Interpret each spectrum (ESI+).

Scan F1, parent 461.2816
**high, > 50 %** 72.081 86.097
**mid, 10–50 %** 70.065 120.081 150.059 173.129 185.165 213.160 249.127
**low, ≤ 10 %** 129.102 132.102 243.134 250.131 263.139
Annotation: Likely formula C21H40N4O5S ([M+H]+, ion C21H41N4O5S+). RT = 2.7 min.
Peaks: 70.065 C4H8N+ | 72.081 C4H10N+ | 86.097 C5H12N+ | 120.081 C8H10N+ | 129.102 C6H13N2O+ | 132.102 C6H14NO2+ | 150.059 C5H12NO2S+ | 173.129 C8H17N2O2+ | 185.165 C10H21N2O+ | 213.160 C11H21N2O2+ | 243.134 C11H19N2O4+

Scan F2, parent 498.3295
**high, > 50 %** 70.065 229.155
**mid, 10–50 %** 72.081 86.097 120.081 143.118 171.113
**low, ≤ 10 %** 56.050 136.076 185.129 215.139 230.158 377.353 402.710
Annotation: Tentatively CCC(C)C(N)C(=O)NC(C(=O)N1CCCC1C(=O)NC(C(=O)NC(C)C(=O)O)C(C)C)C(C)C or a related isomer (C24H43N5O6, [M+H]+). Class: Polypeptides. RT = 2.8 min.
Peaks: 56.050 C3H6N+ | 70.065 C4H8N+ | 72.081 C4H10N+ | 86.097 C5H12N+ | 120.081 C8H10N+ | 136.076 C8H10NO+ | 143.118 C7H15N2O+ | 171.113 C8H15N2O2+ | 215.139 C10H19N2O3+ | 229.155 C11H21N2O3+

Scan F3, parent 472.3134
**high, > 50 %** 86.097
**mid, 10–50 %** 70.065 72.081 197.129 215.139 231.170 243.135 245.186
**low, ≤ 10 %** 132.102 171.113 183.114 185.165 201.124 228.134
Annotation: Likely formula C22H41N5O6 ([M+H]+, ion C22H42N5O6+). RT = 2.8 min.
Peaks: 70.065 C4H8N+ | 72.081 C4H10N+ | 86.097 C5H12N+ | 132.102 C6H14NO2+ | 171.113 C8H15N2O2+ | 183.114 C9H15N2O2+ | 185.165 C10H21N2O+ | 197.129 C10H17N2O2+ | 201.124 C9H17N2O3+ | 215.139 C10H19N2O3+ | 228.134 C10H18N3O3+ | 231.170 C11H23N2O3+ | 243.135 C11H19N2O4+ | 245.186 C12H25N2O3+

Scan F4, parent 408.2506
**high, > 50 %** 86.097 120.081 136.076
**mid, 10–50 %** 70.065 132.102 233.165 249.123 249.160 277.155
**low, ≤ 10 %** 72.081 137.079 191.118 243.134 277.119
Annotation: Tentatively Tyr-Leu-Ile, CCC(C)C(NC(=O)C(CC(C)C)NC(=O)C(N)Cc1ccc(O)cc1)C(=O)O or a related isomer (C21H33N3O5, [M+H]+). RT = 2.9 min.
Peaks: 70.065 C4H8N+ | 72.081 C4H10N+ | 86.097 C5H12N+ | 120.081 C8H10N+ | 132.102 C6H14NO2+ | 136.076 C8H10NO+ | 191.118 C11H15N2O+ | 233.165 C14H21N2O+ (loss of C7H13NO4) | 243.134 C11H19N2O4+ (loss of C10H15NO) | 249.123 C13H17N2O3+ (loss of C8H17NO2) | 249.160 C14H21N2O2+ (loss of C7H13NO3) | 277.119 C14H17N2O4+ (loss of C7H17NO) | 277.155 C15H21N2O3+ (loss of C6H13NO2)

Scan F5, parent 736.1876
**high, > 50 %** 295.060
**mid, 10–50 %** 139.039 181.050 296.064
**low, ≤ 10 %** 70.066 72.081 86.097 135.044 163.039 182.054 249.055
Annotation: Tentatively O=C(OC(Cc1ccc(O)c(O)c1)C(=O)O)C1=Cc2ccc(O)c(O)c2C(c2ccc(O)c(O)c2)C1C(=O)OC(Cc1ccc(O)c(O)c1)C(=O)O or a related isomer (C36H30O16, [M+NH4]+). RT = 3.0 min.
Candidates for C36H30O16 [M+NH4]+, with the chance of each: Rabdosiin, O=C(OC(Cc1ccc(O)c(O)c1)C(=O)O)C1=Cc2cc(O)c(O)cc2C(c2ccc(O)c(O)c2)C1C(=O)OC(Cc1ccc(O)c(O)c1)C(=O)O 0.30 | O=C(OC(Cc1ccc(O)c(O)c1)C(=O)O)C1=Cc2ccc(O)c(O)c2C(c2ccc(O)c(O)c2)C1C(=O)OC(Cc1ccc(O)c(O)c1)C(=O)O 0.08 | Salvianolic acid L, O=C(OC(Cc1ccc(O)c(O)c1)C(=O)O)C1=Cc2ccc(O)c(O)c2C(C(=O)OC(Cc2ccc(O)c(O)c2)C(=O)O)C1c1ccc(O)c(O)c1 0.04 | Salvianolic acid B, O=C(C=Cc1ccc(O)c2c1C(C(=O)OC(Cc1ccc(O)c(O)c1)C(=O)O)C(c1ccc(O)c(O)c1)O2)OC(Cc1ccc(O)c(O)c1)C(=O)O 0.03 | something else 0.55
Peaks: 135.044 C8H7O2+ | 139.039 C7H7O3+ | 163.039 C9H7O3+ | 181.050 C9H9O4+ | 295.060 C17H11O5+

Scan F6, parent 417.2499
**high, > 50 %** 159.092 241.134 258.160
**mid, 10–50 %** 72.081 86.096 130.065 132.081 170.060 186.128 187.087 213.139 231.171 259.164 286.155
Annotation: Tentatively CCC(C)C(NC(=O)C(NC(=O)C(N)Cc1c[nH]c2ccccc12)C(C)C)C(=O)O or a related isomer (C22H32N4O4, [M+H]+). RT = 3.1 min.
Candidates for C22H32N4O4 [M+H]+, with the chance of each: CCC(C)C(NC(=O)C(NC(=O)C(N)Cc1c[nH]c2ccccc12)C(C)C)C(=O)O 0.37 | CC(C)CC(NC(=O)C(NC(=O)C(N)Cc1c[nH]c2ccccc12)C(C)C)C(=O)O 0.17 | something else 0.46
Peaks: 72.081 C4H10N+ | 86.096 C5H12N+ | 130.065 C9H8N+ | 132.081 C9H10N+ | 159.092 C10H11N2+ | 170.060 C11H8NO+ | 186.128 C13H16N+ | 187.087 C11H11N2O+ | 213.139 C14H17N2+ | 231.171 C11H23N2O3+ (loss of C11H10N2O) | 241.134 C15H17N2O+ (loss of C7H16N2O3) | 258.160 C15H20N3O+ (loss of C7H13NO3) | 286.155 C16H20N3O2+ (loss of C6H13NO2)

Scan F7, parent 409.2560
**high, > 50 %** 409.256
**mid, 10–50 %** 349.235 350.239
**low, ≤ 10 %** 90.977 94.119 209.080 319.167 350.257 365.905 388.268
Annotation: Ion formula probably C21H38NaO6+. RT = 3.5 min.
Peaks: 209.080 C11H13O4+ | 349.235 C19H34NaO4+ (loss of C2H4O2) | 409.256 precursor

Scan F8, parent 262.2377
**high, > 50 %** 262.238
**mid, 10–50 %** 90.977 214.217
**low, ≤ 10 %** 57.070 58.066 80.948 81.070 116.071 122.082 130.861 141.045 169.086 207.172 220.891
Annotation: Composition C14H32NO3+; not identified further. A better scan would help confirm this. RT = 3.8 min

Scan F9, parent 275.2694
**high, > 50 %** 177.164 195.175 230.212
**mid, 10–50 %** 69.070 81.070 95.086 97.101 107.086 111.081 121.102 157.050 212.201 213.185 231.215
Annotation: Mass differences fit C2H7N to 230.212. By mass alone: 97.101 C7H13+, 69.070 C5H9+. Candidate ion formulas, none certain: C15H35N2O2+ 0.25. RT = 3.9 min

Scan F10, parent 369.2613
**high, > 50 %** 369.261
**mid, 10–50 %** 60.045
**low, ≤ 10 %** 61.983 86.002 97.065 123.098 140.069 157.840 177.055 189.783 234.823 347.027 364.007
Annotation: By mass alone: 97.065 C6H9O+, 60.045 C2H6NO+. RT = 3.9 min

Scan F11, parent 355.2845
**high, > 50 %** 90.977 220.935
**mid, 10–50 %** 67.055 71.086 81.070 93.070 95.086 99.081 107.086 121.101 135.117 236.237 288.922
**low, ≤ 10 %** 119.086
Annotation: Ion formula probably C21H39O4+. Some main peaks are unassigned, so the spectrum may be mixed. RT = 4.4 min

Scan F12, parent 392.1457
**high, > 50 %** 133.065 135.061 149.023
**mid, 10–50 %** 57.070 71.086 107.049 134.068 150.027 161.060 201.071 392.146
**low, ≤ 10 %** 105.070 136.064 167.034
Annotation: [M+H-H2O]+ of C24H21F2NO3; best candidate, uncertain: Ezetimibe, O=C1C(CCC(O)c2ccc(F)cc2)C(c2ccc(O)cc2)N1c1ccc(F)cc1. Class: Lactams. RT = 4.6 min.
Candidates, with the chance of each: Ezetimibe, O=C1C(CCC(O)c2ccc(F)cc2)C(c2ccc(O)cc2)N1c1ccc(F)cc1 as [M+H-H2O]+ 0.57 | O=C1C(CCC(O)c2ccc(F)cc2)C(c2ccc(O)cc2)N1c1cccc(F)c1 as [M+H-H2O]+ 0.09 | O=C1C(CC=Cc2ccc(F)cc2)C(c2ccc(O)cc2)N1c1ccc(F)cc1 as [M+H]+ 0.04 | O=C1C(CCC(O)c2ccccc2F)C(c2ccc(O)cc2)N1c1ccc(F)cc1 as [M+H-H2O]+ 0.04 | something else 0.26
Peaks: 57.070 C4H9+ | 71.086 C5H11+ | 105.070 C8H9+ | 107.049 C7H7O+ | 133.065 C9H9O+ | 135.061 C9H8F+ | 161.060 C10H9O2+ | 392.146 precursor

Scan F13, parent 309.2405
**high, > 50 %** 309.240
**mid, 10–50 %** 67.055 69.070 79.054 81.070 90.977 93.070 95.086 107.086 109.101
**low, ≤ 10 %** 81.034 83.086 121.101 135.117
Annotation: Ion formula probably C17H34NaO3+. This ion alone may not settle the call. RT = 5.3 min.
Peaks: 67.055 C5H7+ | 69.070 C5H9+ | 79.054 C6H7+ | 81.034 C5H5O+ | 81.070 C6H9+ | 83.086 C6H11+ | 93.070 C7H9+ | 95.086 C7H11+ | 107.086 C8H11+ | 109.101 C8H13+ | 121.101 C9H13+ (loss of C8H21NaO3) | 135.117 C10H15+ (loss of C7H19NaO3) | 309.240 precursor

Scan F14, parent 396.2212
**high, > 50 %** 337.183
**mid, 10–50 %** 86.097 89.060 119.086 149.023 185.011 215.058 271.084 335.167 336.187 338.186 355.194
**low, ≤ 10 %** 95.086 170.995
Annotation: By mass alone: 119.086 C9H11+, 95.086 C7H11+, 89.060 C4H9O2+, 86.097 C5H12N+. Often a marker: 86.097 (leucine or isoleucine immonium); isomers are possible. Candidate ion formulas, none certain: C21H34NO4S+ 0.38. RT = 6.0 min

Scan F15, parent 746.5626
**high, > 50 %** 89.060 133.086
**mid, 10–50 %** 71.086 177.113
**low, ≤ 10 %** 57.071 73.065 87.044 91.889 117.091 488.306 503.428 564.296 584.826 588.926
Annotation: Likely formula C37H76O13 ([M+NH4]+, ion C37H80NO13+). Class: Organooxygen compounds. RT = 6.1 min.
Candidates for C37H76O13 [M+NH4]+, with the chance of each: CCCCCCCCCCCCCOCCOCCOCCOCCOCCOCCOCCOCCOCCOCCOCCOCCO 0.46 | CC(C)CCCCCCCCCCOCCOCCOCCOCCOCCOCCOCCOCCOCCOCCOCCOCCO 0.04 | something else 0.50
Peaks: 57.071 C4H9+ | 71.086 C5H11+ | 73.065 C4H9O+ | 87.044 C4H7O2+ | 89.060 C4H9O2+ | 117.091 C6H13O2+ | 133.086 C6H13O3+ | 177.113 C8H17O4+ | 488.306 C21H46NO11+

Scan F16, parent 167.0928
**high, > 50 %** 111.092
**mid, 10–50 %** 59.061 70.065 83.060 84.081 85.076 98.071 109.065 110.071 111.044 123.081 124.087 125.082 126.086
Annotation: Likely formula C7H10N4O ([M+H]+, ion C7H11N4O+). Class: Organonitrogen compounds. A better scan would help confirm this. RT = 7.4 min.
Candidates for C7H10N4O [M+H]+, with the chance of each: CC(=O)Nc1nc(C)nc(C)n1 (in silico) 0.06 | CC(=O)Nc1nnc(C)c(C)n1 (in silico) 0.05 | N-[6-(methylamino)pyrimidin-4-yl]acetamide, CNc1cc(NC(C)=O)ncn1 0.04 | something else 0.85
Peaks: 59.061 C2H7N2+ (loss of C5H4N2O) | 70.065 C4H8N+ (loss of C3H3N3O) | 83.060 C4H7N2+ (loss of C3H4N2O) | 84.081 C5H10N+ (loss of C2HN3O) | 85.076 C4H9N2+ (loss of C3H2N2O) | 98.071 C4H8N3+ (loss of C3H3NO) | 110.071 C5H8N3+ (loss of C2H3NO) | 111.092 C6H11N2+ (loss of CN2O) | 124.087 C6H10N3+ (loss of HNCO) | 125.082 C5H9N4+ (loss of C2H2O)

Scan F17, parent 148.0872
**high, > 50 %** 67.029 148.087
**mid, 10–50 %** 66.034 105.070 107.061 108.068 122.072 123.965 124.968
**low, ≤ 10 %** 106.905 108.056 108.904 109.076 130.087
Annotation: Ion formula probably C8H10N3+. RT = 8.3 min.
Peaks: 66.034 C4H4N+ (loss of C4H6N2) | 67.029 C3H3N2+ (loss of C5H7N) | 107.061 C6H7N2+ (loss of C2H3N) | 108.056 C5H6N3+ (loss of C3H4) | 108.068 C6H8N2+• | 109.076 C6H9N2+ (loss of C2HN) | 122.072 C6H8N3+ (loss of C2H2) | 148.087 precursor
